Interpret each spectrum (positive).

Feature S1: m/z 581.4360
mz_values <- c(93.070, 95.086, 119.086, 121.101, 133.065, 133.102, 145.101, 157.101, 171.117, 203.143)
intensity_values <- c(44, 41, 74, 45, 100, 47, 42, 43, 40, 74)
Tentatively COC(C)(C)CC=CC(C)=CC=CC(C)=CC=CC(C)=CC=CC=C(C)C=CC=C(C)C=CC1=C(C)C(=O)CCC1(C)C or a related isomer (C41H56O2, [M+H]+). Class: Prenol lipids. Elutes at 632 s.
Peak formulas, by exact mass: m/z 93.070 C7H9+; m/z 95.086 C7H11+; m/z 119.086 C9H11+; m/z 121.101 C9H13+; m/z 133.065 C9H9O+; m/z 133.102 C10H13+; m/z 145.101 C11H13+; m/z 157.101 C12H13+; m/z 171.117 C13H15+; m/z 203.143 C14H19O+
Candidates for C41H56O2 [M+H]+, with the chance of each: COC(C)(C)CC=CC(C)=CC=CC(C)=CC=CC(C)=CC=CC=C(C)C=CC=C(C)C=CC1=C(C)C(=O)CCC1(C)C 35%; none of these 65%

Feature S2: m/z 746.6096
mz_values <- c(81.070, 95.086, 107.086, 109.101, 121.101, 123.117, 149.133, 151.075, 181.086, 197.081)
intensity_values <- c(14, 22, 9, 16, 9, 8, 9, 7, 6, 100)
Likely ubiquinol-8, COc1c(O)c(C)c(CC=C(C)CCC=C(C)CCC=C(C)CCC=C(C)CCC=C(C)CCC=C(C)CCC=C(C)CCC=C(C)C)c(O)c1OC (C49H76O4, [M+NH4]+). Class: Prenol lipids. Elutes at 615 s.
Peak formulas, by exact mass: m/z 81.070 C6H9+; m/z 95.086 C7H11+; m/z 107.086 C8H11+; m/z 109.101 C8H13+; m/z 121.101 C9H13+; m/z 123.117 C9H15+ (piece *C=C(C)CCC=C(C)C); m/z 149.133 C11H17+; m/z 151.075 C9H11O2+; m/z 181.086 C10H13O3+; m/z 197.081 C10H13O4+ (piece *Cc1c(C)c(O)c(OC)c(OC)c1O)
Candidates for C49H76O4 [M+NH4]+, with the chance of each: ubiquinol-8, COc1c(O)c(C)c(CC=C(C)CCC=C(C)CCC=C(C)CCC=C(C)CCC=C(C)CCC=C(C)CCC=C(C)CCC=C(C)C)c(O)c1OC 74%; none of these 26%

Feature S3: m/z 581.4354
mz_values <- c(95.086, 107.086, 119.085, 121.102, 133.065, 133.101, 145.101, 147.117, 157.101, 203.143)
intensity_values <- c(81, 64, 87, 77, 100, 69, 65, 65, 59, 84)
Tentatively COC(C)(C)CC=CC(C)=CC=CC(C)=CC=CC(C)=CC=CC=C(C)C=CC=C(C)C=CC1=C(C)C(=O)CCC1(C)C or a related isomer (C41H56O2, [M+H]+). Class: Prenol lipids. Elutes at 641 s.
Peak formulas, by exact mass: m/z 95.086 C7H11+; m/z 107.086 C8H11+; m/z 119.085 C9H11+; m/z 121.102 C9H13+; m/z 133.065 C9H9O+; m/z 133.101 C10H13+; m/z 145.101 C11H13+; m/z 147.117 C11H15+; m/z 157.101 C12H13+; m/z 203.143 C14H19O+
Candidates for C41H56O2 [M+H]+, with the chance of each: COC(C)(C)CC=CC(C)=CC=CC(C)=CC=CC(C)=CC=CC=C(C)C=CC=C(C)C=CC1=C(C)C(=O)CCC1(C)C 35%; none of these 65%

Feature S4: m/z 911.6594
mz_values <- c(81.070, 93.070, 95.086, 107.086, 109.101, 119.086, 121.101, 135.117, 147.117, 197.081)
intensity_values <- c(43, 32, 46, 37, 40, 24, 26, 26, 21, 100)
Small ions: 147.117 C11H15+, 135.117 C10H15+, 121.101 C9H13+, 119.086 C9H11+, 109.101 C8H13+, 107.086 C8H11+, 95.086 C7H11+, 93.070 C7H9+, 81.070 C6H9+. Elutes at 648 s.

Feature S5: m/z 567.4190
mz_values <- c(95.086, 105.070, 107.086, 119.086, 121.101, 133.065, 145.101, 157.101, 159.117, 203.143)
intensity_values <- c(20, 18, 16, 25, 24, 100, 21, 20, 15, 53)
Tentatively 4'-hydroxyechinenone, CC(C=CC=C(C)C=CC1=C(C)C(=O)CCC1(C)C)=CC=CC=C(C)C=CC=C(C)C=CC1=C(C)C(O)CCC1(C)C or a related isomer (C40H54O2, [M+H]+). Class: Prenol lipids. Elutes at 618 s.
Peak formulas, by exact mass: m/z 95.086 C7H11+; m/z 105.070 C8H9+; m/z 107.086 C8H11+; m/z 119.086 C9H11+; m/z 121.101 C9H13+; m/z 133.065 C9H9O+; m/z 145.101 C11H13+; m/z 157.101 C12H13+; m/z 159.117 C12H15+; m/z 203.143 C14H19O+
Candidates for C40H54O2 [M+H]+, with the chance of each: 3'-Hydroxyechinenone, CC(C=CC=C(C)C=CC1=C(C)CC(O)CC1(C)C)=CC=CC=C(C)C=CC=C(C)C=CC1=C(C)C(=O)CCC1(C)C 17%; 4'-hydroxyechinenone, CC(C=CC=C(C)C=CC1=C(C)C(=O)CCC1(C)C)=CC=CC=C(C)C=CC=C(C)C=CC1=C(C)C(O)CCC1(C)C 10%; CC(C=CC=C(C)C=CC1=C(C)C(=O)CCC1(C)C)=CC=CC=C(C)C=CC=C(C)C=CC1=C(C)CCC(O)C1(C)C 4%; none of these 69%

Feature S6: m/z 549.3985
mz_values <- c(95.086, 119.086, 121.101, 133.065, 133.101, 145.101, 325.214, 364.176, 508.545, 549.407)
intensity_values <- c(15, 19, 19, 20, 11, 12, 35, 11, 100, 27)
Small ions: 145.101 C11H13+, 133.101 C10H13+, 121.101 C9H13+, 119.086 C9H11+, 95.086 C7H11+. Elutes at 609 s.

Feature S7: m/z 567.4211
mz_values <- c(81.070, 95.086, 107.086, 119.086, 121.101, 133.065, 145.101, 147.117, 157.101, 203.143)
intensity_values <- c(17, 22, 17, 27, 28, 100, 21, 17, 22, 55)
Tentatively 4'-hydroxyechinenone, CC(C=CC=C(C)C=CC1=C(C)C(=O)CCC1(C)C)=CC=CC=C(C)C=CC=C(C)C=CC1=C(C)C(O)CCC1(C)C or a related isomer (C40H54O2, [M+H]+). Class: Prenol lipids. Elutes at 622 s.
Peak formulas, by exact mass: m/z 81.070 C6H9+; m/z 95.086 C7H11+; m/z 107.086 C8H11+; m/z 119.086 C9H11+; m/z 121.101 C9H13+; m/z 133.065 C9H9O+; m/z 145.101 C11H13+; m/z 147.117 C11H15+; m/z 157.101 C12H13+; m/z 203.143 C14H19O+
Candidates for C40H54O2 [M+H]+, with the chance of each: 3'-Hydroxyechinenone, CC(C=CC=C(C)C=CC1=C(C)CC(O)CC1(C)C)=CC=CC=C(C)C=CC=C(C)C=CC1=C(C)C(=O)CCC1(C)C 17%; 4'-hydroxyechinenone, CC(C=CC=C(C)C=CC1=C(C)C(=O)CCC1(C)C)=CC=CC=C(C)C=CC=C(C)C=CC1=C(C)C(O)CCC1(C)C 10%; CC(C=CC=C(C)C=CC1=C(C)C(=O)CCC1(C)C)=CC=CC=C(C)C=CC=C(C)C=CC1=C(C)CCC(O)C1(C)C 4%; none of these 69%

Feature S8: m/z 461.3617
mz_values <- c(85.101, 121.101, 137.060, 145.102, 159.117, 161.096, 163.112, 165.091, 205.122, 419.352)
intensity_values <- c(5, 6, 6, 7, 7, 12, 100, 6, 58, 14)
Best ion formula, uncertain: C29H49O4+. A better scan would help confirm this. Elutes at 629 s.
Peak formulas, by exact mass: m/z 85.101 C6H13+; m/z 121.101 C9H13+; m/z 137.060 C8H9O2+; m/z 145.102 C11H13+; m/z 159.117 C12H15+; m/z 161.096 C11H13O+; m/z 163.112 C11H15O+; m/z 165.091 C10H13O2+; m/z 205.122 C13H17O2+; m/z 419.352 C27H47O3+
Candidates for C29H48O4 [M+H]+, with the chance of each: 13'-carboxy-alpha-tocopherol, Cc1c(C)c2c(c(C)c1O)CCC(C)(CCCC(C)CCCC(C)CCCC(C)C(=O)O)O2 16%; none of these 84%

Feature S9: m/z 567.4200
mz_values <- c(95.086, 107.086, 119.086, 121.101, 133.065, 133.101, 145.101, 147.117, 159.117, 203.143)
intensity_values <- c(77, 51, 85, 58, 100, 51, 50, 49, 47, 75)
Tentatively 4'-hydroxyechinenone, CC(C=CC=C(C)C=CC1=C(C)C(=O)CCC1(C)C)=CC=CC=C(C)C=CC=C(C)C=CC1=C(C)C(O)CCC1(C)C or a related isomer (C40H54O2, [M+H]+). Class: Prenol lipids. Elutes at 633 s.
Peak formulas, by exact mass: m/z 95.086 C7H11+; m/z 107.086 C8H11+; m/z 119.086 C9H11+; m/z 121.101 C9H13+; m/z 133.065 C9H9O+; m/z 133.101 C10H13+; m/z 145.101 C11H13+; m/z 147.117 C11H15+; m/z 159.117 C12H15+; m/z 203.143 C14H19O+
Candidates for C40H54O2 [M+H]+, with the chance of each: 3'-Hydroxyechinenone, CC(C=CC=C(C)C=CC1=C(C)CC(O)CC1(C)C)=CC=CC=C(C)C=CC=C(C)C=CC1=C(C)C(=O)CCC1(C)C 17%; 4'-hydroxyechinenone, CC(C=CC=C(C)C=CC1=C(C)C(=O)CCC1(C)C)=CC=CC=C(C)C=CC=C(C)C=CC1=C(C)C(O)CCC1(C)C 10%; CC(C=CC=C(C)C=CC1=C(C)C(=O)CCC1(C)C)=CC=CC=C(C)C=CC=C(C)C=CC1=C(C)CCC(O)C1(C)C 4%; none of these 69%

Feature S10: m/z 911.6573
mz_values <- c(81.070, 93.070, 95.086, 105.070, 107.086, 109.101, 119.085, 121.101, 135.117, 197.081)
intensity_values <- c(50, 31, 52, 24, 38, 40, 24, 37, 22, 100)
Small ions: 135.117 C10H15+, 121.101 C9H13+, 119.085 C9H11+, 109.101 C8H13+, 107.086 C8H11+, 105.070 C8H9+, 95.086 C7H11+, 93.070 C7H9+, 81.070 C6H9+. Elutes at 648 s.

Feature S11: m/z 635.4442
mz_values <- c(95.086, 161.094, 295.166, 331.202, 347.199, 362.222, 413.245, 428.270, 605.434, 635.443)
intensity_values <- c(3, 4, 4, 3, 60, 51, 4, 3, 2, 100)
Formula candidates: C37H64O6P+, score 0.60. If right, neutral C37H63O6P, [M+H]+. Under C37H64O6P+: fragment formulas: 413.245 C22H38O5P+, 347.199 C17H32O5P+, 331.202 C17H32O4P+, 295.166 C13H28O5P+, 95.086 C7H11+. Elutes at 649 s.

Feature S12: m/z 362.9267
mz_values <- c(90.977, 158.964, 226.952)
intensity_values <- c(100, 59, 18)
Likely salt cluster ion: C5H5O10Na6+. Elutes at 611 s.

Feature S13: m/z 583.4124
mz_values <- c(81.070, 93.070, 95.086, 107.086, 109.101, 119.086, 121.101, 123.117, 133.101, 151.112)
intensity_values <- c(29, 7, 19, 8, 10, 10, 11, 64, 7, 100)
Best ion formula, uncertain: C40H55O3+. This ion alone may not settle the call. Elutes at 640 s.
Peak formulas, by exact mass: m/z 81.070 C6H9+; m/z 93.070 C7H9+; m/z 95.086 C7H11+; m/z 107.086 C8H11+; m/z 109.101 C8H13+; m/z 119.086 C9H11+; m/z 121.101 C9H13+; m/z 123.117 C9H15+; m/z 133.101 C10H13+; m/z 151.112 C10H15O+

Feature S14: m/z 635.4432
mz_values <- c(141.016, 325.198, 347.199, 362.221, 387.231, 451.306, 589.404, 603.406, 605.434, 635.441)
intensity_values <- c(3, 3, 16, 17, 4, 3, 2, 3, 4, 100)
Precursor loses CH2O to 605.434. Elutes at 643 s.

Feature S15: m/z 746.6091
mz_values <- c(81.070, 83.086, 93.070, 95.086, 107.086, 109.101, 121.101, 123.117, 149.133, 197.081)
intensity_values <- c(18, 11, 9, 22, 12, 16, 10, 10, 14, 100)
Likely ubiquinol-8, COc1c(O)c(C)c(CC=C(C)CCC=C(C)CCC=C(C)CCC=C(C)CCC=C(C)CCC=C(C)CCC=C(C)CCC=C(C)C)c(O)c1OC (C49H76O4, [M+NH4]+). Elutes at 645 s.
Peak formulas, by exact mass: m/z 81.070 C6H9+; m/z 83.086 C6H11+ (piece *CCC=C(C)C); m/z 93.070 C7H9+; m/z 95.086 C7H11+; m/z 107.086 C8H11+; m/z 109.101 C8H13+; m/z 121.101 C9H13+; m/z 123.117 C9H15+ (piece *C=C(C)CCC=C(C)C); m/z 149.133 C11H17+; m/z 197.081 C10H13O4+ (piece *Cc1c(C)c(O)c(OC)c(OC)c1O)
Candidates for C49H76O4 [M+NH4]+, with the chance of each: ubiquinol-8, COc1c(O)c(C)c(CC=C(C)CCC=C(C)CCC=C(C)CCC=C(C)CCC=C(C)CCC=C(C)CCC=C(C)CCC=C(C)C)c(O)c1OC 73%; none of these 27%

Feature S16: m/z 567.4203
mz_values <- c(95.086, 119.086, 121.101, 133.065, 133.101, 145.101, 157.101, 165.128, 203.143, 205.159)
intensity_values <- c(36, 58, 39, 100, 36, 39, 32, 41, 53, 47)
Tentatively 4'-hydroxyechinenone, CC(C=CC=C(C)C=CC1=C(C)C(=O)CCC1(C)C)=CC=CC=C(C)C=CC=C(C)C=CC1=C(C)C(O)CCC1(C)C or a related isomer (C40H54O2, [M+H]+). Elutes at 638 s.
Peak formulas, by exact mass: m/z 95.086 C7H11+; m/z 119.086 C9H11+; m/z 121.101 C9H13+; m/z 133.065 C9H9O+; m/z 133.101 C10H13+; m/z 145.101 C11H13+; m/z 157.101 C12H13+; m/z 165.128 C11H17O+; m/z 203.143 C14H19O+; m/z 205.159 C14H21O+
Candidates for C40H54O2 [M+H]+, with the chance of each: 3'-Hydroxyechinenone, CC(C=CC=C(C)C=CC1=C(C)CC(O)CC1(C)C)=CC=CC=C(C)C=CC=C(C)C=CC1=C(C)C(=O)CCC1(C)C 17%; 4'-hydroxyechinenone, CC(C=CC=C(C)C=CC1=C(C)C(=O)CCC1(C)C)=CC=CC=C(C)C=CC=C(C)C=CC1=C(C)C(O)CCC1(C)C 10%; CC(C=CC=C(C)C=CC1=C(C)C(=O)CCC1(C)C)=CC=CC=C(C)C=CC=C(C)C=CC1=C(C)CCC(O)C1(C)C 4%; none of these 69%

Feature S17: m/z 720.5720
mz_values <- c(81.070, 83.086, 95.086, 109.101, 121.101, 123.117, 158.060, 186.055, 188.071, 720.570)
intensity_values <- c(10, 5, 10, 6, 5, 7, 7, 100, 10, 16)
Best ion formula, uncertain: C41H79NNaO7+. Elutes at 612 s.
Peak formulas, by exact mass: m/z 81.070 C6H9+; m/z 83.086 C6H11+; m/z 95.086 C7H11+; m/z 109.101 C8H13+; m/z 121.101 C9H13+; m/z 123.117 C9H15+; m/z 158.060 C10H8NO+; m/z 186.055 C11H8NO2+; m/z 188.071 C11H10NO2+; m/z 720.570 precursor

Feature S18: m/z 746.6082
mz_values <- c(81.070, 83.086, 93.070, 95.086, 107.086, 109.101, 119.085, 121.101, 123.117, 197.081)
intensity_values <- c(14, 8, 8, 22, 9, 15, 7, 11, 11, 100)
Likely ubiquinol-8, COc1c(O)c(C)c(CC=C(C)CCC=C(C)CCC=C(C)CCC=C(C)CCC=C(C)CCC=C(C)CCC=C(C)CCC=C(C)C)c(O)c1OC (C49H76O4, [M+NH4]+). Elutes at 620 s.
Peak formulas, by exact mass: m/z 81.070 C6H9+; m/z 83.086 C6H11+ (piece *CCC=C(C)C); m/z 93.070 C7H9+; m/z 95.086 C7H11+; m/z 107.086 C8H11+; m/z 109.101 C8H13+; m/z 119.085 C9H11+; m/z 121.101 C9H13+; m/z 123.117 C9H15+ (piece *C=C(C)CCC=C(C)C); m/z 197.081 C10H13O4+ (piece *Cc1c(C)c(O)c(OC)c(OC)c1O)
Candidates for C49H76O4 [M+NH4]+, with the chance of each: ubiquinol-8, COc1c(O)c(C)c(CC=C(C)CCC=C(C)CCC=C(C)CCC=C(C)CCC=C(C)CCC=C(C)CCC=C(C)CCC=C(C)C)c(O)c1OC 74%; none of these 26%

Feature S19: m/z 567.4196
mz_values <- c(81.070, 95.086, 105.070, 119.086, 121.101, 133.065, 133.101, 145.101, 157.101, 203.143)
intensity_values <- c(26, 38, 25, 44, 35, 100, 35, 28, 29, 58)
Tentatively 4'-hydroxyechinenone, CC(C=CC=C(C)C=CC1=C(C)C(=O)CCC1(C)C)=CC=CC=C(C)C=CC=C(C)C=CC1=C(C)C(O)CCC1(C)C or a related isomer (C40H54O2, [M+H]+). Class: Prenol lipids. Elutes at 627 s.
Peak formulas, by exact mass: m/z 81.070 C6H9+; m/z 95.086 C7H11+; m/z 105.070 C8H9+; m/z 119.086 C9H11+; m/z 121.101 C9H13+; m/z 133.065 C9H9O+; m/z 133.101 C10H13+; m/z 145.101 C11H13+; m/z 157.101 C12H13+; m/z 203.143 C14H19O+
Candidates for C40H54O2 [M+H]+, with the chance of each: 3'-Hydroxyechinenone, CC(C=CC=C(C)C=CC1=C(C)CC(O)CC1(C)C)=CC=CC=C(C)C=CC=C(C)C=CC1=C(C)C(=O)CCC1(C)C 17%; 4'-hydroxyechinenone, CC(C=CC=C(C)C=CC1=C(C)C(=O)CCC1(C)C)=CC=CC=C(C)C=CC=C(C)C=CC1=C(C)C(O)CCC1(C)C 10%; CC(C=CC=C(C)C=CC1=C(C)C(=O)CCC1(C)C)=CC=CC=C(C)C=CC=C(C)C=CC1=C(C)CCC(O)C1(C)C 4%; none of these 69%

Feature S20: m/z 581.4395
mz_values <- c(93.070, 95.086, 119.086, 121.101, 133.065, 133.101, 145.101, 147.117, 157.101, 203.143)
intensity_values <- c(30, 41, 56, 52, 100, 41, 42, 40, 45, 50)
Tentatively COC(C)(C)CC=CC(C)=CC=CC(C)=CC=CC(C)=CC=CC=C(C)C=CC=C(C)C=CC1=C(C)C(=O)CCC1(C)C or a related isomer (C41H56O2, [M+H]+). Class: Prenol lipids. Elutes at 630 s.
Peak formulas, by exact mass: m/z 93.070 C7H9+; m/z 95.086 C7H11+; m/z 119.086 C9H11+; m/z 121.101 C9H13+; m/z 133.065 C9H9O+; m/z 133.101 C10H13+; m/z 145.101 C11H13+; m/z 147.117 C11H15+; m/z 157.101 C12H13+; m/z 203.143 C14H19O+
Candidates for C41H56O2 [M+H]+, with the chance of each: COC(C)(C)CC=CC(C)=CC=CC(C)=CC=CC(C)=CC=CC=C(C)C=CC=C(C)C=CC1=C(C)C(=O)CCC1(C)C 35%; none of these 65%

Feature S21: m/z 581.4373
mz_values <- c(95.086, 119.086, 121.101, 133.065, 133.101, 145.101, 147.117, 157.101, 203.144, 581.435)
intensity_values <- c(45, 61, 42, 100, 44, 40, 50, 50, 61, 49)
Tentatively COC(C)(C)CC=CC(C)=CC=CC(C)=CC=CC(C)=CC=CC=C(C)C=CC=C(C)C=CC1=C(C)C(=O)CCC1(C)C or a related isomer (C41H56O2, [M+H]+). Class: Prenol lipids. Elutes at 637 s.
Peak formulas, by exact mass: m/z 95.086 C7H11+; m/z 119.086 C9H11+; m/z 121.101 C9H13+; m/z 133.065 C9H9O+; m/z 133.101 C10H13+; m/z 145.101 C11H13+; m/z 147.117 C11H15+; m/z 157.101 C12H13+; m/z 203.144 C14H19O+; m/z 581.435 precursor
Candidates for C41H56O2 [M+H]+, with the chance of each: COC(C)(C)CC=CC(C)=CC=CC(C)=CC=CC(C)=CC=CC=C(C)C=CC=C(C)C=CC1=C(C)C(=O)CCC1(C)C 35%; none of these 65%

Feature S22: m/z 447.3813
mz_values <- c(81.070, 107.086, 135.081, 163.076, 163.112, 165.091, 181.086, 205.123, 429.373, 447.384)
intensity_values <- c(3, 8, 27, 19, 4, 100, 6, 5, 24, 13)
Likely formula C29H50O3 ([M+H]+, ion C29H51O3+). Class: Prenol lipids. Elutes at 650 s.
Peak formulas, by exact mass: m/z 107.086 C8H11+; m/z 135.081 C9H11O+; m/z 163.076 C10H11O2+; m/z 165.091 C10H13O2+; m/z 181.086 C10H13O3+; m/z 205.123 C13H17O2+; m/z 429.373 C29H49O2+; m/z 447.384 precursor
Candidates for C29H50O3 [M+H]+, with the chance of each: Tocopherylquinone, CC1=C(C)C(=O)C(CCC(C)(O)CCCC(C)CCCC(C)CCCC(C)C)=C(C)C1=O 45%; CC1=C(C)C(=O)C2(CCC(C)CCCC(C)CCCC(C)CCCC(C)C)OC2(C)C1=O 6%; CC1=C(C)C2=C(CCC(C)(CCCC(C)CCCC(C)CCCC(C)C)O2)C(C)(O)C1=O 6%; Cc1c(O)c(C)c2c(c1CO)OC(C)(CCCC(C)CCCC(C)CCCC(C)C)CC2 5%; CC1=C(C)C(C)(O)C(=O)C2=C1OC(C)(CCCC(C)CCCC(C)CCCC(C)C)CC2 4%; none of these 34%

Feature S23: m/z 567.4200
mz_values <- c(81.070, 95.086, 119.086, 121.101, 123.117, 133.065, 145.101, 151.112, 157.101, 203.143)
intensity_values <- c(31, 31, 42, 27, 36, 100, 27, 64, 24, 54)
Tentatively 4'-hydroxyechinenone, CC(C=CC=C(C)C=CC1=C(C)C(=O)CCC1(C)C)=CC=CC=C(C)C=CC=C(C)C=CC1=C(C)C(O)CCC1(C)C or a related isomer (C40H54O2, [M+H]+). Class: Prenol lipids. Elutes at 613 s.
Peak formulas, by exact mass: m/z 81.070 C6H9+; m/z 95.086 C7H11+; m/z 119.086 C9H11+; m/z 121.101 C9H13+; m/z 123.117 C9H15+; m/z 133.065 C9H9O+; m/z 145.101 C11H13+; m/z 151.112 C10H15O+; m/z 157.101 C12H13+; m/z 203.143 C14H19O+
Candidates for C40H54O2 [M+H]+, with the chance of each: 3'-Hydroxyechinenone, CC(C=CC=C(C)C=CC1=C(C)CC(O)CC1(C)C)=CC=CC=C(C)C=CC=C(C)C=CC1=C(C)C(=O)CCC1(C)C 17%; 4'-hydroxyechinenone, CC(C=CC=C(C)C=CC1=C(C)C(=O)CCC1(C)C)=CC=CC=C(C)C=CC=C(C)C=CC1=C(C)C(O)CCC1(C)C 10%; CC(C=CC=C(C)C=CC1=C(C)C(=O)CCC1(C)C)=CC=CC=C(C)C=CC=C(C)C=CC1=C(C)CCC(O)C1(C)C 4%; none of these 69%

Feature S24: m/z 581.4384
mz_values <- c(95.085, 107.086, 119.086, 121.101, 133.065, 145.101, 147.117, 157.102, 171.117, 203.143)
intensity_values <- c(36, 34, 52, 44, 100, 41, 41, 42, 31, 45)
Tentatively COC(C)(C)CC=CC(C)=CC=CC(C)=CC=CC(C)=CC=CC=C(C)C=CC=C(C)C=CC1=C(C)C(=O)CCC1(C)C or a related isomer (C41H56O2, [M+H]+). Class: Prenol lipids. Elutes at 614 s.
Peak formulas, by exact mass: m/z 95.085 C7H11+; m/z 107.086 C8H11+; m/z 119.086 C9H11+; m/z 121.101 C9H13+; m/z 133.065 C9H9O+; m/z 145.101 C11H13+; m/z 147.117 C11H15+; m/z 157.102 C12H13+; m/z 171.117 C13H15+; m/z 203.143 C14H19O+
Candidates for C41H56O2 [M+H]+, with the chance of each: COC(C)(C)CC=CC(C)=CC=CC(C)=CC=CC(C)=CC=CC=C(C)C=CC=C(C)C=CC1=C(C)C(=O)CCC1(C)C 35%; none of these 65%

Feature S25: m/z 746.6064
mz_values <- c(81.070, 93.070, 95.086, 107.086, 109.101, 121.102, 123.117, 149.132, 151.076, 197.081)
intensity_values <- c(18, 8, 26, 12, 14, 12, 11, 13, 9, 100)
Likely ubiquinol-8, COc1c(O)c(C)c(CC=C(C)CCC=C(C)CCC=C(C)CCC=C(C)CCC=C(C)CCC=C(C)CCC=C(C)CCC=C(C)C)c(O)c1OC (C49H76O4, [M+NH4]+). Class: Prenol lipids. Elutes at 637 s.
Peak formulas, by exact mass: m/z 81.070 C6H9+; m/z 93.070 C7H9+; m/z 95.086 C7H11+; m/z 107.086 C8H11+; m/z 109.101 C8H13+; m/z 121.102 C9H13+; m/z 123.117 C9H15+ (piece *C=C(C)CCC=C(C)C); m/z 149.132 C11H17+; m/z 151.076 C9H11O2+; m/z 197.081 C10H13O4+ (piece *Cc1c(C)c(O)c(OC)c(OC)c1O)
Candidates for C49H76O4 [M+NH4]+, with the chance of each: ubiquinol-8, COc1c(O)c(C)c(CC=C(C)CCC=C(C)CCC=C(C)CCC=C(C)CCC=C(C)CCC=C(C)CCC=C(C)CCC=C(C)C)c(O)c1OC 74%; none of these 26%

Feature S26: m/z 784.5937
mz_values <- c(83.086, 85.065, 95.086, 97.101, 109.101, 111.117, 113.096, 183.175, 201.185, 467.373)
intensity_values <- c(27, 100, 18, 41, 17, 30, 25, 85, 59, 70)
Small ions: 113.096 C7H13O+, 111.117 C8H15+, 109.101 C8H13+, 97.101 C7H13+, 95.086 C7H11+, 85.065 C5H9O+, 83.086 C6H11+. Elutes at 652 s.

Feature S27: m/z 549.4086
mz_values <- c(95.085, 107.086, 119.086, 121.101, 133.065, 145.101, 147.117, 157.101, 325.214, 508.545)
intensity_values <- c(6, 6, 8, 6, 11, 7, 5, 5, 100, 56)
Small ions: 157.101 C12H13+, 147.117 C11H15+, 145.101 C11H13+, 121.101 C9H13+, 119.086 C9H11+, 107.086 C8H11+, 95.085 C7H11+. Elutes at 606 s.

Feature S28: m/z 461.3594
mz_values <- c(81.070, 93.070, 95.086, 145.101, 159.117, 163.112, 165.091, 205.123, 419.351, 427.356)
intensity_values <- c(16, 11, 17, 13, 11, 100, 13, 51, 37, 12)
Small ions: 163.112 C11H15O+, 159.117 C12H15+, 145.101 C11H13+, 95.086 C7H11+, 93.070 C7H9+, 81.070 C6H9+. Elutes at 629 s.

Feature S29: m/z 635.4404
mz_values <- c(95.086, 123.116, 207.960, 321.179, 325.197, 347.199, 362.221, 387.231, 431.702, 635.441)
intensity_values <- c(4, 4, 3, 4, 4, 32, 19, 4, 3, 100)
Small ions: 95.086 C7H11+. Elutes at 644 s.

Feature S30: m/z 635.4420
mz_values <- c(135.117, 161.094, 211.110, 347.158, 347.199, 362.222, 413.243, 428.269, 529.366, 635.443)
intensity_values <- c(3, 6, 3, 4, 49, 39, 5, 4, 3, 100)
Small ions: 135.117 C10H15+. Elutes at 651 s.

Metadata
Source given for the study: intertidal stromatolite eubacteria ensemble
Mass spectrometer: Q Exactive
Study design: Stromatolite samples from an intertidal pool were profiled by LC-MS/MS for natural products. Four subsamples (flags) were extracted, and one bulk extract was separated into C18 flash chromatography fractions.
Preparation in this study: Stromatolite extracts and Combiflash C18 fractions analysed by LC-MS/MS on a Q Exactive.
Setting: intertidal pool
Title: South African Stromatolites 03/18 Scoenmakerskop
